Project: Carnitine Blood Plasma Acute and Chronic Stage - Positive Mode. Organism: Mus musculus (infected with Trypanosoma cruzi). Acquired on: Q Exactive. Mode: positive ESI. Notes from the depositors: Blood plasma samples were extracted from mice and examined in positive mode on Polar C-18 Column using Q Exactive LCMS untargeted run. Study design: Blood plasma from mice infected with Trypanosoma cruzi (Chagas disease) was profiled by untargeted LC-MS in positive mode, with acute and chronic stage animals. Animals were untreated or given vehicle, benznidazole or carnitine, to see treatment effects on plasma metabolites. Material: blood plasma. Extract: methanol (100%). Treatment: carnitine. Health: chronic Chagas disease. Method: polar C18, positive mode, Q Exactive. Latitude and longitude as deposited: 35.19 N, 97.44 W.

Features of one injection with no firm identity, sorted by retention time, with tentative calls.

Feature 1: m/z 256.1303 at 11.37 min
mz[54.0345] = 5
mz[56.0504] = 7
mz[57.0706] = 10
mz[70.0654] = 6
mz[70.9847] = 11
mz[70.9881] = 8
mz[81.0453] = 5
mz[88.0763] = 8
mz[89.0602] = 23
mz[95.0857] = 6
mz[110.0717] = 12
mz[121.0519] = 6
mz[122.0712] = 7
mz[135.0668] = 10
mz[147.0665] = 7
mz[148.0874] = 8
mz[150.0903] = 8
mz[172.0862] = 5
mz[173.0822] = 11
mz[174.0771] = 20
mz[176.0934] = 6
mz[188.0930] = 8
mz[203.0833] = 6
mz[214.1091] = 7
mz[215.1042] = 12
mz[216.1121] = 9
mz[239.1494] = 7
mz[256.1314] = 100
Tentative composition C12H14N7+. This scan alone may not settle the call. Estimated probability 0.81.
Peak formulas, by exact mass: 54.0345 C3H4N+; 56.0504 C3H6N+; 57.0706 C4H9+; 70.0654 C4H8N+; 81.0453 C4H5N2+; 95.0857 C7H11+; 110.0717 C5H8N3+; 121.0519 C5H5N4+; 122.0712 C6H8N3+; 135.0668 C6H7N4+; 147.0665 C7H7N4+; 148.0874 C8H10N3+; 150.0903 C7H10N4+•; 173.0822 C9H9N4+; 174.0771 C8H8N5+; 176.0934 C8H10N5+; 188.0930 C9H10N5+; 214.1091 C11H12N5+; 215.1042 C10H11N6+; 216.1121 C10H12N6+•; 256.1314 C12H14N7+ (precursor)

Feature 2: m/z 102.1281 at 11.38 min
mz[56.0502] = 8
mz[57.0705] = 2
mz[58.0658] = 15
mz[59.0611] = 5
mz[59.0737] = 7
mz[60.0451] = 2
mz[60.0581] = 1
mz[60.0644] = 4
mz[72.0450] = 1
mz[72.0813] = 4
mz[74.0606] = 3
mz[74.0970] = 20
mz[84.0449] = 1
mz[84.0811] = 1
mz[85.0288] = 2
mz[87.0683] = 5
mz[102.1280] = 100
Tentatively Triethylamine, CCN(CC)CC (C6H15N, [M+H]+). Estimated probability 0.58.
Peak formulas, by exact mass: 57.0705 C4H9+; 58.0658 C3H8N+; 72.0813 C4H10N+; 74.0970 C4H12N+; 102.1280 C6H16N+ (precursor)
Candidates for C6H15N [M+H]+, with the chance of each: Triethylamine, CCN(CC)CC: 58%; N,N-dimethylbutylamine, CCCCN(C)C: 4%; hexylamine, CCCCCCN: 3%; not listed: 35%

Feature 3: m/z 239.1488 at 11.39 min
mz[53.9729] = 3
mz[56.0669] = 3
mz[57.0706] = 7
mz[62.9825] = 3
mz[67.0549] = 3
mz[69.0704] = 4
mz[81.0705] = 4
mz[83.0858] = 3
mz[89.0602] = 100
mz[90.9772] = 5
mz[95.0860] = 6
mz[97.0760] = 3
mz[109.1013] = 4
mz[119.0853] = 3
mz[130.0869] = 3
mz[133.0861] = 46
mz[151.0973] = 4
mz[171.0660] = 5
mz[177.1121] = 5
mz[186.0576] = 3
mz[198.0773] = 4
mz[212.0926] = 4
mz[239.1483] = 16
Likely pentaethylene glycol, OCCOCCOCCOCCOCCO (C10H22O6, [M+H]+). Estimated probability 0.88.
Peak formulas, by exact mass: 57.0706 C4H9+; 89.0602 C4H9O2+ (*CCOCCO); 95.0860 C7H11+; 109.1013 C8H13+; 133.0861 C6H13O3+ (*CCOCCOCCO); 151.0973 C6H15O4+ (*OCCOCCOCCO); 177.1121 C8H17O4+ (*CCOCCOCCOCCO); 239.1483 C10H23O6+ (precursor)
Candidates for C10H22O6 [M+H]+, with the chance of each: pentaethylene glycol, OCCOCCOCCOCCOCCO: 88%; not listed: 12%

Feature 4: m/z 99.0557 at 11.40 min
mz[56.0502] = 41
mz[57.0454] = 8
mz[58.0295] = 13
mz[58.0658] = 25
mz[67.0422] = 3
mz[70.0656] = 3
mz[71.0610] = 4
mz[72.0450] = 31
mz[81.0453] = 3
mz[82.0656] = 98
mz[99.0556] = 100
C4H7N2O+; most likely C4H6N2O as [M+H]+. No structure assigned.

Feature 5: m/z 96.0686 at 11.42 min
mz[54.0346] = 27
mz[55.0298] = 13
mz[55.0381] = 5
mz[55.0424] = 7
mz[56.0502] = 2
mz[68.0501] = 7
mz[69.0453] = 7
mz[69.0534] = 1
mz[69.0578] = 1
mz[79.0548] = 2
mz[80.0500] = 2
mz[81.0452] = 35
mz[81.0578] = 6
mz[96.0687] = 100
Low-mass fragments fit 81.0452 C4H5N2+, 69.0453 C3H5N2+, 68.0501 C4H6N+, 55.0298 C2H3N2+, 54.0346 C3H4N+. No confident formula. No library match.

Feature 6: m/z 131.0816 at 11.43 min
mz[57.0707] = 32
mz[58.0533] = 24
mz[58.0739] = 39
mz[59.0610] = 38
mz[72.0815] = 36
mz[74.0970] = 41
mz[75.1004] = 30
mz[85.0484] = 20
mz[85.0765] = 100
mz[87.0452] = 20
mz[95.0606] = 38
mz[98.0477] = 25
C5H11N2O2+; most likely C5H10N2O2 as [M+H]+. No structure assigned. Estimated probability 0.82.
Peak formulas, by exact mass: 57.0707 C4H9+; 59.0610 C2H7N2+; 72.0815 C4H10N+; 85.0765 C4H9N2+; 87.0452 C4H7O2+; 95.0606 C5H7N2+

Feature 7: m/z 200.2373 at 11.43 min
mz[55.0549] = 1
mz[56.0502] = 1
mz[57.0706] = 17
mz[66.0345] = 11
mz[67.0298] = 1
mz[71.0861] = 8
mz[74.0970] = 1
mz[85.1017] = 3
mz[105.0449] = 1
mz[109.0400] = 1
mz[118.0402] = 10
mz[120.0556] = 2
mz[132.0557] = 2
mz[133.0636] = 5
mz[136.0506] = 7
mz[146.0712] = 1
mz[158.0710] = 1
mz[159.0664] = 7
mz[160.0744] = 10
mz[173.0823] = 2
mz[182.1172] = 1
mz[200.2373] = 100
Composition C13H30N+; not identified further.

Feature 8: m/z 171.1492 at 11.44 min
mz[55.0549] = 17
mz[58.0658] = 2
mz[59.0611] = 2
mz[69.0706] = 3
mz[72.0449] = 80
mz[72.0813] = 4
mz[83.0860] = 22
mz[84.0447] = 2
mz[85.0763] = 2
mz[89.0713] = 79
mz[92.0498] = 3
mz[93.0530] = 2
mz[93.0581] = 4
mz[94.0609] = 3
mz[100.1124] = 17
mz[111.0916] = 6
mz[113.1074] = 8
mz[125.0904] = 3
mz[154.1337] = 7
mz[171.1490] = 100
C9H19N2O+; most likely C9H18N2O as [M+H]+. No structure assigned. Estimated probability 0.88.
Peak formulas, by exact mass: 55.0549 C4H7+; 72.0449 C3H6NO+; 72.0813 C4H10N+; 83.0860 C6H11+; 89.0713 C3H9N2O+; 100.1124 C6H14N+; 111.0916 C6H11N2+; 113.1074 C6H13N2+; 171.1490 C9H19N2O+ (precursor)
Candidates for C9H18N2O [M+H]+, with the chance of each: 3-Cyclohexyl-1,1-dimethylurea, CN(C)C(=O)NC1CCCCC1: 27%; not listed: 73%

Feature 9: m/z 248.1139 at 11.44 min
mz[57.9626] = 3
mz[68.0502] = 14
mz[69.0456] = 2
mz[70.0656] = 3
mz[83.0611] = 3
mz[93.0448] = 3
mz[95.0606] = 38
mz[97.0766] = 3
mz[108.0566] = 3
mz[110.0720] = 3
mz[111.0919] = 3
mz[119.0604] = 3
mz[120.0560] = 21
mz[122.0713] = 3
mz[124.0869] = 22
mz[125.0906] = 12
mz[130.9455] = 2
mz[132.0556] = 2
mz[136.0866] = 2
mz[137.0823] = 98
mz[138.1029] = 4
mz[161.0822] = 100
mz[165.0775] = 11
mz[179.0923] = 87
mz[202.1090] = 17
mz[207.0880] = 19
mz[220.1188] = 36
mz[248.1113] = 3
Tentative composition C11H14N5O2+. Estimated probability 0.61.
Peak formulas, by exact mass: 68.0502 C4H6N+; 95.0606 C5H7N2+; 120.0560 C6H6N3+; 124.0869 C6H10N3+; 137.0823 C6H9N4+; 161.0822 C8H9N4+; 165.0775 C7H9N4O+; 179.0923 C8H11N4O+; 202.1090 C10H12N5+; 207.0880 C9H11N4O2+

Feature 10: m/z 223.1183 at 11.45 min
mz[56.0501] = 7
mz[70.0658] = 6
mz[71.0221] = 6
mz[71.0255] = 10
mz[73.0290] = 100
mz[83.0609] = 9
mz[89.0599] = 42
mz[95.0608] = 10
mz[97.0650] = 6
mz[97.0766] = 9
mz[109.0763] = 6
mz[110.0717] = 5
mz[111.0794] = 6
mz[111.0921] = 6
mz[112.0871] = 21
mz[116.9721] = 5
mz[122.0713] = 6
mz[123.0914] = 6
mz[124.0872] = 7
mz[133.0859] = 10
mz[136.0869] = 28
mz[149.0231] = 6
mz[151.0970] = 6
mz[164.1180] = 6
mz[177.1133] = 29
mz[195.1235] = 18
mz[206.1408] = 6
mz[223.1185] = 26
Likely 2-[2-[2-(2-hydroxyethoxy)ethoxy]ethoxy]ethyl formate, O=COCCOCCOCCOCCO (C9H18O6, [M+H]+). Estimated probability 0.75.
Peak formulas, by exact mass: 73.0290 C3H5O2+; 89.0599 C4H9O2+ (*CCOCCO); 97.0650 C6H9O+; 133.0859 C6H13O3+ (*CCOCCOCCO); 151.0970 C6H15O4+; 177.1133 C8H17O4+; 195.1235 C8H19O5+; 223.1185 C9H19O6+ (precursor)
Candidates for C9H18O6 [M+H]+, with the chance of each: 2-[2-[2-(2-hydroxyethoxy)ethoxy]ethoxy]ethyl formate, O=COCCOCCOCCOCCO: 75%; not listed: 25%

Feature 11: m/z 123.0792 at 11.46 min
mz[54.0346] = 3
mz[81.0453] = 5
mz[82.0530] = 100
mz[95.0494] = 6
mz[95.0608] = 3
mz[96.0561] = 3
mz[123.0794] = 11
Low-mass fragments fit 95.0494 C6H7O+, 81.0453 C4H5N2+. No confident formula. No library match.

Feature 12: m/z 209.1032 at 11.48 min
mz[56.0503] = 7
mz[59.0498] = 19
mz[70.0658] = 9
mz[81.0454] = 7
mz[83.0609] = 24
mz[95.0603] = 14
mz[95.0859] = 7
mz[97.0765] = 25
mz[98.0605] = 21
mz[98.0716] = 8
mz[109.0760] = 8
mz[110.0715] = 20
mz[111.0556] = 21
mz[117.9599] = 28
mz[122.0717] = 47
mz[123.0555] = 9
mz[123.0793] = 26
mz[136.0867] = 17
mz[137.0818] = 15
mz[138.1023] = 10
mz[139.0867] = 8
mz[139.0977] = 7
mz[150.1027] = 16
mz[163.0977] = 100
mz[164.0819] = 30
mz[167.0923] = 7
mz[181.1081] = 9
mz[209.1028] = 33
C9H13N4O2+; most likely C9H12N4O2 as [M+H]+. No structure assigned. Estimated probability 0.76.
Peak formulas, by exact mass: 56.0503 C3H6N+; 59.0498 C3H7O+; 70.0658 C4H8N+; 81.0454 C4H5N2+; 83.0609 C4H7N2+; 95.0603 C5H7N2+; 95.0859 C7H11+; 97.0765 C5H9N2+; 98.0605 C5H8NO+; 98.0716 C4H8N3+; 109.0760 C6H9N2+; 110.0715 C5H8N3+; 111.0556 C5H7N2O+; 122.0717 C6H8N3+; 123.0555 C6H7N2O+; 123.0793 C6H9N3+•; 136.0867 C7H10N3+; 137.0818 C6H9N4+; 138.1023 C7H12N3+; 139.0867 C7H11N2O+; 139.0977 C6H11N4+; 150.1027 C8H12N3+; 163.0977 C8H11N4+; 164.0819 C8H10N3O+; 167.0923 C7H11N4O+; 181.1081 C8H13N4O+; 209.1028 C9H13N4O2+ (precursor)

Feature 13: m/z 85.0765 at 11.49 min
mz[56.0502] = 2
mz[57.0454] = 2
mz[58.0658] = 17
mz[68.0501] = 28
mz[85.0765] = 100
C4H9N2+; most likely C4H8N2 as [M+H]+. No structure assigned. Estimated probability 0.71.
Peak formulas, by exact mass: 56.0502 C3H6N+; 57.0454 C2H5N2+; 58.0658 C3H8N+; 68.0501 C4H6N+; 85.0765 C4H9N2+ (precursor)
Candidates for C4H8N2 [M+H]+, with the chance of each: 4-aminobutanenitrile, N#CCCCN: 11%; 2-methylpropane-1,3-diimine, CC(C=N)C=N: 4%; not listed: 85%

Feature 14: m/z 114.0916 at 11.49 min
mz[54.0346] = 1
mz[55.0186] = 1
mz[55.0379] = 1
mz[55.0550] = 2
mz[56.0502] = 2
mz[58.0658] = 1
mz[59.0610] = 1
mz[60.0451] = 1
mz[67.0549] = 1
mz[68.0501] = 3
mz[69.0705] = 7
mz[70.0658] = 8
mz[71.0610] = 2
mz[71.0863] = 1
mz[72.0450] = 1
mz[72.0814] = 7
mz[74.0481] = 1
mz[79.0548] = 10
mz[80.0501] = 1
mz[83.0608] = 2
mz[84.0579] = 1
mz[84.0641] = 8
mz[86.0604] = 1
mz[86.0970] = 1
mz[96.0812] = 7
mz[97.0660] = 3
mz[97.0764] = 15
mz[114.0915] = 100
Composition C6H12NO+; not identified further. Estimated probability 1.00.
Peak formulas, by exact mass: 54.0346 C3H4N+; 55.0186 C3H3O+; 55.0550 C4H7+; 56.0502 C3H6N+; 58.0658 C3H8N+; 60.0451 C2H6NO+; 67.0549 C5H7+; 68.0501 C4H6N+; 69.0705 C5H9+; 70.0658 C4H8N+; 71.0863 C5H11+; 72.0450 C3H6NO+; 72.0814 C4H10N+; 79.0548 C6H7+; 80.0501 C5H6N+; 86.0604 C4H8NO+; 86.0970 C5H12N+; 96.0812 C6H10N+; 97.0660 C6H9O+; 114.0915 C6H12NO+ (precursor)

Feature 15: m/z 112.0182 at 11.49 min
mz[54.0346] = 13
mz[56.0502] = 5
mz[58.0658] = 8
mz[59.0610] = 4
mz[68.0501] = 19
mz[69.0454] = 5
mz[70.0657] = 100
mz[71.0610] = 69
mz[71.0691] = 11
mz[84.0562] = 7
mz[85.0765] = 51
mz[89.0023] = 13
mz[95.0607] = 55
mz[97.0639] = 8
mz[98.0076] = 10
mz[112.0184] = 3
No confident formula. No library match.

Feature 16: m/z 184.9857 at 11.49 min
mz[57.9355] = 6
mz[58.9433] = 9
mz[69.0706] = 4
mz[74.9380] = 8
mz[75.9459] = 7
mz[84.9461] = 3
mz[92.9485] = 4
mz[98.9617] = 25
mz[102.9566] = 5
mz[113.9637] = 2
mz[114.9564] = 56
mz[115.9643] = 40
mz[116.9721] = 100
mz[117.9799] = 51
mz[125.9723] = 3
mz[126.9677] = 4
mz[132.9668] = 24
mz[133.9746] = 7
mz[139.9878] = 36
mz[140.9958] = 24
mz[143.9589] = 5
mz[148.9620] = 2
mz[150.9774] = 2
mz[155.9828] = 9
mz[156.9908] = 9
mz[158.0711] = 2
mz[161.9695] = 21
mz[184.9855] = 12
Likely inorganic or metal-containing ion. Estimated probability 0.80.

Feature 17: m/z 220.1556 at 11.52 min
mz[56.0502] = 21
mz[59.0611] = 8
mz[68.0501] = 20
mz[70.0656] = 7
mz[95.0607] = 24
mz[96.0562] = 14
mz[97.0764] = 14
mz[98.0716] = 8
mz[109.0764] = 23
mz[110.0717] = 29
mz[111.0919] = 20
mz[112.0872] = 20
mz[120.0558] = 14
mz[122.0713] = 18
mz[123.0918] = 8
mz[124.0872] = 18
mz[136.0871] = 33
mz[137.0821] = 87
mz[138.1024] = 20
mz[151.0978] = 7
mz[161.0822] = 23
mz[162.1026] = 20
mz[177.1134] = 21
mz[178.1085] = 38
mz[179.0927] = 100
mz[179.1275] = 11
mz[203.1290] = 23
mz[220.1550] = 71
Tentative composition C11H18N5+. Estimated probability 0.52.
Peak formulas, by exact mass: 56.0502 C3H6N+; 59.0611 C2H7N2+; 68.0501 C4H6N+; 70.0656 C4H8N+; 95.0607 C5H7N2+; 96.0562 C4H6N3+; 97.0764 C5H9N2+; 98.0716 C4H8N3+; 109.0764 C6H9N2+; 110.0717 C5H8N3+; 111.0919 C6H11N2+; 112.0872 C5H10N3+; 120.0558 C6H6N3+; 122.0713 C6H8N3+; 123.0918 C7H11N2+; 124.0872 C6H10N3+; 136.0871 C7H10N3+; 137.0821 C6H9N4+; 138.1024 C7H12N3+; 151.0978 C7H11N4+; 161.0822 C8H9N4+; 162.1026 C9H12N3+; 178.1085 C8H12N5+; 203.1290 C11H15N4+; 220.1550 C11H18N5+ (precursor)

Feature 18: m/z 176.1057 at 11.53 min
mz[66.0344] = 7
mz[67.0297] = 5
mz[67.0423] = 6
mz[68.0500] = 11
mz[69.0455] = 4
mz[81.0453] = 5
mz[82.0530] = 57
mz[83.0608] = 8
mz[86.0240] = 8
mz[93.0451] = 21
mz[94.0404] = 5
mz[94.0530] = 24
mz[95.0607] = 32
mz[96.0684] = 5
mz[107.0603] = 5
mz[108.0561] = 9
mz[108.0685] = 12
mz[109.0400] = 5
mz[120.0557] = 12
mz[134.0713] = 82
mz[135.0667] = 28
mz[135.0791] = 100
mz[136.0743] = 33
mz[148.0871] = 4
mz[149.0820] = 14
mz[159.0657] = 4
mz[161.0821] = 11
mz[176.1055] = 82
Low-mass fragments fit 135.0667 C6H7N4+, 134.0713 C7H8N3+, 120.0557 C6H6N3+, 108.0561 C5H6N3+, 68.0500 C4H6N+, 66.0344 C4H4N+. No confident formula. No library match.

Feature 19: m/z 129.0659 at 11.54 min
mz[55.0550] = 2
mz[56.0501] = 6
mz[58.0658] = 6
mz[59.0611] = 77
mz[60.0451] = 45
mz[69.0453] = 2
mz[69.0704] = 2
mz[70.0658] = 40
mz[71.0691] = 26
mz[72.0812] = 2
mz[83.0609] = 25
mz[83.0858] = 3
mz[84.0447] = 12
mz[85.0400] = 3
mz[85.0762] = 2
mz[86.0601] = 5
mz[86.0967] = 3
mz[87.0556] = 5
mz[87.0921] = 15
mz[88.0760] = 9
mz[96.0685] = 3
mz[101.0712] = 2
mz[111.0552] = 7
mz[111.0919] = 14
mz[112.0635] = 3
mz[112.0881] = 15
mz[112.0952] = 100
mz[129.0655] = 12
Composition C5H9N2O2+; not identified further. Estimated probability 0.99.
Peak formulas, by exact mass: 56.0501 C3H6N+; 58.0658 C3H8N+; 59.0611 C2H7N2+; 60.0451 C2H6NO+; 70.0658 C4H8N+; 83.0609 C4H7N2+; 84.0447 C4H6NO+; 86.0601 C4H8NO+; 87.0556 C3H7N2O+; 111.0552 C5H7N2O+; 129.0655 C5H9N2O2+ (precursor)
